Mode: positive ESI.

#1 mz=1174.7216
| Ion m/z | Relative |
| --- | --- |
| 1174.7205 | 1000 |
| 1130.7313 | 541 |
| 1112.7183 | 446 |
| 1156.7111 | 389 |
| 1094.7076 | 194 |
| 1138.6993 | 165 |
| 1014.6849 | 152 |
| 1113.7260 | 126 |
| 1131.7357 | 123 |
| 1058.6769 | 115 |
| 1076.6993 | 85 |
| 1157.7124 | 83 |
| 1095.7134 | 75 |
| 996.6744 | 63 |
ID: Neutral losses: H2O to 1156.7111, 2 H2O to 1138.6993, CO2 to 1130.7313. No confident formula. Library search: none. Observed at 5.6 min.

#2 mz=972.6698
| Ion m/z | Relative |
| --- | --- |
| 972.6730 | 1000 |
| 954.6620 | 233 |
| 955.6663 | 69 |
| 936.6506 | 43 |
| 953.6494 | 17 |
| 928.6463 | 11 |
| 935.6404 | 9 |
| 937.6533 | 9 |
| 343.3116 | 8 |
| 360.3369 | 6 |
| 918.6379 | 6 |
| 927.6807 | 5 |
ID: Neutral losses: H2O to 954.6620, 2 H2O to 936.6506. Fragments: 954.6620 C51H92N3O13+, 936.6506 C51H90N3O12+, 928.6463 C49H90N3O13+. Ion C51H94N3O14+, likely [M+H]+ of C51H93N3O14; structure open. Observed at 5.6 min.
Possible structures for C51H93N3O14 [M+H]+ (probability): CNC(=N)NCCCC=CCCCC(C)CC(C)C1OC(=O)C=CC(C)C(O)CC(O)C(C)C(O)CCC(C)C(O)CC2(O)OC(CC(O)CC(O)CC(O)C(C)C(O)C=CC1C)CC(O)C2O 11%; other 89%

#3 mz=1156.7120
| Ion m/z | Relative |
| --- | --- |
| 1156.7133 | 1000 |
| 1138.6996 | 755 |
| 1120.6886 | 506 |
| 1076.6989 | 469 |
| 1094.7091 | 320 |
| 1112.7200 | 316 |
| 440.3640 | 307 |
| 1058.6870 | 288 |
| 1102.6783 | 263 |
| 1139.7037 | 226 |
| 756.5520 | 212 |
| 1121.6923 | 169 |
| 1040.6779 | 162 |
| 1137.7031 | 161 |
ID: Neutral losses: H2O to 1138.6996, 2 H2O to 1120.6886, CO2 to 1112.7200, 3 H2O to 1102.6783. Best ion formula, uncertain: C64H102NO17+. This ion alone may not settle the call. Observed at 5.6 min.

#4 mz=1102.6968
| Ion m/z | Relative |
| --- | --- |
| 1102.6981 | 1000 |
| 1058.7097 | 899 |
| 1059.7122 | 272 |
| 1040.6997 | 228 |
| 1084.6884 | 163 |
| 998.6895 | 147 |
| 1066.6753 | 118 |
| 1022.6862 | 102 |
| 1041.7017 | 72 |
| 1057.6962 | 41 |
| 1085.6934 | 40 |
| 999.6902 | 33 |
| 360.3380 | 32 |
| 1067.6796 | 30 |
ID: Neutral losses: H2O to 1084.6884, 2 H2O to 1066.6753, CO2 to 1058.7097. Main product ions: 1084.6884 C56H98N3O17+, 1058.7097 C55H100N3O16+, 1040.6997 C55H98N3O15+, 998.6895 C53H96N3O14+. Ion C56H100N3O18+, likely [M+H]+ of C56H99N3O18; structure open. Observed at 5.7 min.

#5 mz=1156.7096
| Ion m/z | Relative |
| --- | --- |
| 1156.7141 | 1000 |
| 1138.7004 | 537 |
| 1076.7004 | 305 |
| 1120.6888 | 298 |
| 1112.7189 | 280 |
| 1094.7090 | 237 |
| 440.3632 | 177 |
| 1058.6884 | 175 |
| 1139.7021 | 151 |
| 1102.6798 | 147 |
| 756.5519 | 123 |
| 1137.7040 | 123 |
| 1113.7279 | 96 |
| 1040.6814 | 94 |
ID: Neutral losses: H2O to 1138.7004, 2 H2O to 1120.6888, CO2 to 1112.7189, 3 H2O to 1102.6798. Best ion formula, uncertain: C64H102NO17+. This ion alone may not settle the call. Observed at 5.7 min.

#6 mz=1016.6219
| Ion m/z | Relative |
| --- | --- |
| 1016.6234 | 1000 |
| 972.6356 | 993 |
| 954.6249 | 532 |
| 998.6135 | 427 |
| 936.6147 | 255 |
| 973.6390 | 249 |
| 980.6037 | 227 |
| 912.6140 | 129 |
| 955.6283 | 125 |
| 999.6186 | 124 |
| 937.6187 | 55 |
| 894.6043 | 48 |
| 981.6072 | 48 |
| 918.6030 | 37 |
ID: Neutral losses: H2O to 998.6135, 2 H2O to 980.6037, CO2 to 972.6356. Main product ions: 998.6135 C51H88N3O16+, 980.6037 C51H86N3O15+, 972.6356 C50H90N3O15+, 954.6249 C50H88N3O14+, 936.6147 C50H86N3O13+, 912.6140 C48H86N3O13+. Ion C51H90N3O17+, likely [M+H]+ of C51H89N3O17; structure open. Likely class: Macrolides and analogues. Observed at 5.7 min.

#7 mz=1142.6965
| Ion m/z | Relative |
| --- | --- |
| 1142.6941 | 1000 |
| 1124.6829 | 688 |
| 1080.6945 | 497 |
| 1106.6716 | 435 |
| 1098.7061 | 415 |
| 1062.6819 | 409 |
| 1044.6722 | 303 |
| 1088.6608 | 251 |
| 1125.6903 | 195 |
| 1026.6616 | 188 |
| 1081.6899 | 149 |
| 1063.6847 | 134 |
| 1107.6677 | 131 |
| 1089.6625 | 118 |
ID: Neutral losses: H2O to 1124.6829, 2 H2O to 1106.6716, CO2 to 1098.7061, 3 H2O to 1088.6608. No confident formula. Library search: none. Observed at 5.7 min.

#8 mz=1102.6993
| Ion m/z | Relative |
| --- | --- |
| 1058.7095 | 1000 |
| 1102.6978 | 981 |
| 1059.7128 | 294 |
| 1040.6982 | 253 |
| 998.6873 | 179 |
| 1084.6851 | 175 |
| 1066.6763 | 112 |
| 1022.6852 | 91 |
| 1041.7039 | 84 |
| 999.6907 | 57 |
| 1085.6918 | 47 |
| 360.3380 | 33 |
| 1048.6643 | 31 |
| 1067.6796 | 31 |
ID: Neutral losses: H2O to 1084.6851, 2 H2O to 1066.6763, CO2 to 1058.7095. Fragments: 1084.6851 C56H98N3O17+, 1066.6763 C56H96N3O16+, 1058.7095 C55H100N3O16+, 1040.6982 C55H98N3O15+, 1022.6852 C55H96N3O14+, 998.6873 C53H96N3O14+. Ion C56H100N3O18+, likely [M+H]+ of C56H99N3O18; structure open. Observed at 5.7 min.

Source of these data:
Organism: Streptomyces sp.
MS platform: Q Exactive
Method: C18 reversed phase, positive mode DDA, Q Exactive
Medium: ISP-2 agar
Material: culture extract
Extract: methanol
Time: 14 days
Data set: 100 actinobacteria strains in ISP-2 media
